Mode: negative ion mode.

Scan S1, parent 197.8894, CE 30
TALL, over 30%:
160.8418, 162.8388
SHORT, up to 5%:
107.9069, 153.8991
Reads as inorganic or metal-containing ion. The spectrum may be mixed. Retention 2.7 min.

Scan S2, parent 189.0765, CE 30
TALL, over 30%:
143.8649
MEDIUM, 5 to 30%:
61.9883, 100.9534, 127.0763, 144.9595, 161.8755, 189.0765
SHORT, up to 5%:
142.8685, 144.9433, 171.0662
Likely formula C8H14O5 ([M-H]-, ion C8H13O5-). Much of the strong signal is not assigned to this ion. The spectrum may be mixed. Retention 2.8 min.

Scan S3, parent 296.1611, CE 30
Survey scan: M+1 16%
TALL, over 30%:
296.1609 [C14H22N3O4- (precursor)]
MEDIUM, 5 to 30%:
116.0717 [C5H10NO2-], 153.1031 [C8H13N2O-], 251.9518, 252.1722 [C13H22N3O2- (loss of CO2)], 290.8487
SHORT, up to 5%:
80.9650, 138.8487, 167.1134, 188.8387
Best ion formula, uncertain: C14H22N3O4-. Another ion of the same compound would help confirm this. Retention 2.9 min.

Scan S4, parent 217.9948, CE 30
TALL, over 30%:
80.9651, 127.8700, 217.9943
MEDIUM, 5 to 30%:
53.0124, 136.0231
Reads as inorganic or metal-containing ion. The spectrum may be mixed. Retention 2.9 min.

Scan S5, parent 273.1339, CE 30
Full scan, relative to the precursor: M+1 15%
TALL, over 30%:
243.1234 [C12H19O5- (loss of CH2O)], 273.1334 [C13H21O6- (precursor)]
MEDIUM, 5 to 30%:
79.9574, 80.9653, 116.0716, 124.0074, 125.8736, 127.0769 [C7H11O2-], 151.1127 [C10H15O-], 165.0673, 181.1220, 196.0616, 201.1115, 213.1136 [C11H17O4- (loss of C2H4O2)], 225.1135 [C12H17O4- (loss of CH4O2)], 255.1236 [C13H19O5- (loss of H2O)]
Best ion formula, uncertain: C13H21O6-. Retention 3.0 min.

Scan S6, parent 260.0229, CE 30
TALL, over 30%:
128.0350 [C5H6NO3-], 130.0871, 260.0228 [C9H10NO6S- (precursor)]
MEDIUM, 5 to 30%:
129.0388, 131.0909, 137.0600 [C8H9O2-], 180.0659 [C9H10NO3- (loss of SO3)], 181.0497 [C9H9O4- (loss of HNO2S)], 197.1293, 223.1085, 241.1190
SHORT, up to 5%:
224.1119
Best ion formula, uncertain: C9H10NO6S-. Another ion of the same compound would help confirm this. The spectrum may be mixed. Retention 3.1 min.

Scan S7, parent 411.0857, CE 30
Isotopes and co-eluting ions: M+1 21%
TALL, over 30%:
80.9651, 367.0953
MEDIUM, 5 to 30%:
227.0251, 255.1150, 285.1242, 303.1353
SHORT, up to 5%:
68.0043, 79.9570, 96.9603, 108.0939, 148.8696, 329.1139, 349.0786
Ranked ion formulas (unconfirmed): C17H19N2O8S- 0.82. Top candidate: [M-H]- of C17H20N2O8S. Assuming C17H19N2O8S-: peaks explained: 367.0953 C16H19N2O6S-, 329.1139 C17H17N2O5-, 303.1353 C16H19N2O4-, 285.1242 C16H17N2O3-, 96.9603 HO4S-, 80.9651 HO3S-. Precursor loses CO2 to 367.0953. Retention 3.2 min.

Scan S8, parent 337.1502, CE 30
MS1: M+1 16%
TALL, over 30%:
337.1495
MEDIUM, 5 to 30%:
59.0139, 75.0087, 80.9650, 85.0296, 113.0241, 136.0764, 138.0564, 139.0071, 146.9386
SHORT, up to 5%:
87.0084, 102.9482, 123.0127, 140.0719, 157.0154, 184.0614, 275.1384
The ion is C14H25O9-. A better scan would help confirm this. Retention 3.2 min.

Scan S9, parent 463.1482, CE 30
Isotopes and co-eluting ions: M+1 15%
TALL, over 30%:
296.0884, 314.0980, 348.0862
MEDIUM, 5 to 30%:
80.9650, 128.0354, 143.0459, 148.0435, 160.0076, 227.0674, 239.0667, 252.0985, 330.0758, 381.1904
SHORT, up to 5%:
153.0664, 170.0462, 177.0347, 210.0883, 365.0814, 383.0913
No annotation. Retention 3.2 min.

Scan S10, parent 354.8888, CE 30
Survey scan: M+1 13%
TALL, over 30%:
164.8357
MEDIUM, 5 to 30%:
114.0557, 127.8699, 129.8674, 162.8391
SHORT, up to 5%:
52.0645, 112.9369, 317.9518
Reads as inorganic or metal-containing ion. Retention 3.2 min.

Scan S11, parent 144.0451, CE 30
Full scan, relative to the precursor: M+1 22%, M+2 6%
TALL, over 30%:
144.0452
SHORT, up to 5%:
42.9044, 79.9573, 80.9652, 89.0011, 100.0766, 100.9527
Best ion formula, uncertain: C9H6NO-. Retention 3.3 min.

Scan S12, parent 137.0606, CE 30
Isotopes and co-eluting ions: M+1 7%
TALL, over 30%:
137.0605 [C8H9O2- (precursor)]
MEDIUM, 5 to 30%:
92.9197, 93.0343 [C6H5O- (loss of C2H4O)], 94.0295, 95.0501 [C6H7O- (loss of C2H2O)]
SHORT, up to 5%:
65.9661, 66.0064
Best ion formula, uncertain: C8H9O2-. May be an in-source fragment. Retention 3.3 min.

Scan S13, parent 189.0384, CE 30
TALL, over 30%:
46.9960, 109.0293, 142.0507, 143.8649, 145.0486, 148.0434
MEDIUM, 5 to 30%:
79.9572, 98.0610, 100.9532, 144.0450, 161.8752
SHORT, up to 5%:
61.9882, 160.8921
The ion is C10H6NO3-. The selected precursor is its M+1 isotope peak. The spectrum may be mixed. Retention 3.3 min.

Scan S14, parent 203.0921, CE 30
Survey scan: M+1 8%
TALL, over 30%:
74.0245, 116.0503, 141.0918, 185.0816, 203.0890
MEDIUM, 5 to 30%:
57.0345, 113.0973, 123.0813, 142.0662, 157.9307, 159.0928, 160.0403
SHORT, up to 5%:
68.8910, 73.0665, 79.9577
Precursor loses H2O to 185.0816. Retention 3.3 min.

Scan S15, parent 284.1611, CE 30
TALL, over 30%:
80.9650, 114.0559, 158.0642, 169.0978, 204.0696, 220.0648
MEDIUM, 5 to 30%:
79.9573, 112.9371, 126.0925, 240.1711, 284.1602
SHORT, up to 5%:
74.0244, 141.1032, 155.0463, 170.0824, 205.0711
The ion is C13H22N3O4-. A better scan would help confirm this. Much of the strong signal is not assigned to this ion. The spectrum may be mixed. Retention 3.3 min.

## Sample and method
Sample origin: Mus musculus
Instrument: Thermo Orbitrap Exploris 120
Study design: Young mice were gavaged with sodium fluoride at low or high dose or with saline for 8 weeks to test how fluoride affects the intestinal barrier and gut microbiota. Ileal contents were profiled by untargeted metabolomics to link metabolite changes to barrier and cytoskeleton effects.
Material: ileal contents
Time: 8 weeks
Strain: C57BL/6J
Treatment: sodium fluoride (gavage)
Extract: 80% methanol-water
Dose: 12 mg/kg
Data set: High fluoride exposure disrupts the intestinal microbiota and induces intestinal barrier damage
